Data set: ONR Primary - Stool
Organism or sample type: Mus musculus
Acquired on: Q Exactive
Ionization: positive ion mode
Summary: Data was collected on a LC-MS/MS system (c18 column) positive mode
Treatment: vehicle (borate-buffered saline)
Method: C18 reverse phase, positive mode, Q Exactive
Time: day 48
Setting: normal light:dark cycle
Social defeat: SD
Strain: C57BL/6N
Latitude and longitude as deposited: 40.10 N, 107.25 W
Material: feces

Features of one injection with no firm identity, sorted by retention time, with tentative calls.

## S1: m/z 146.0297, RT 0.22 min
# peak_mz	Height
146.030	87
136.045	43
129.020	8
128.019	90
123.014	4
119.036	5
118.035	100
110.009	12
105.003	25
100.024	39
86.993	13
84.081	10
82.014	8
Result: Likely magnesium adduct ion: MgC3H8NO4+. (p = 0.95)

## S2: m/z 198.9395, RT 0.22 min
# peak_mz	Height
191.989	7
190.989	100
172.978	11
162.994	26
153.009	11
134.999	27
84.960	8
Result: Likely inorganic or metal-containing ion. This scan alone may not settle the call. (p = 0.78)

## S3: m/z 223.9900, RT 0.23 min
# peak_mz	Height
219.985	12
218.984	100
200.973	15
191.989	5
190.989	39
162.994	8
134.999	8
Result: Likely metal adduct ion. (p = 0.58)

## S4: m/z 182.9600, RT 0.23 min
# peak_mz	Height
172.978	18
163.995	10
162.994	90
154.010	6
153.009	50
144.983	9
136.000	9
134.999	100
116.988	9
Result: Likely calcium adduct ion: CaC6H2NO2Na+. (p = 0.59)

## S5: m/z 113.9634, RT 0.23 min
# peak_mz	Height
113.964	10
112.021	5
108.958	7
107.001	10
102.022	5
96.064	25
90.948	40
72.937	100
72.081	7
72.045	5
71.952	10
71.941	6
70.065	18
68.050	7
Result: Likely iron adduct ion: FeC2H4NO+. (p = 0.97)

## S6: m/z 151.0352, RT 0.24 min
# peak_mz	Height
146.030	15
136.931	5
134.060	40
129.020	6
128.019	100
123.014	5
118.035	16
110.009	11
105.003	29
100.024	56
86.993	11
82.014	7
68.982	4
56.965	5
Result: Likely magnesium adduct ion: MgC5H7N2O2+. (p = 0.65)

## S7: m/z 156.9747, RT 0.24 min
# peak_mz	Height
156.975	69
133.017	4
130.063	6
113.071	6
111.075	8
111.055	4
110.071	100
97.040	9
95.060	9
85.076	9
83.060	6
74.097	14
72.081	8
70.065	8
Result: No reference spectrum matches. Formula: undetermined.

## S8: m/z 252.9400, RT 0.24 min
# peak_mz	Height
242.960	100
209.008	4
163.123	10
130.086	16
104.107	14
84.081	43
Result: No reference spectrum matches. Formula: undetermined.
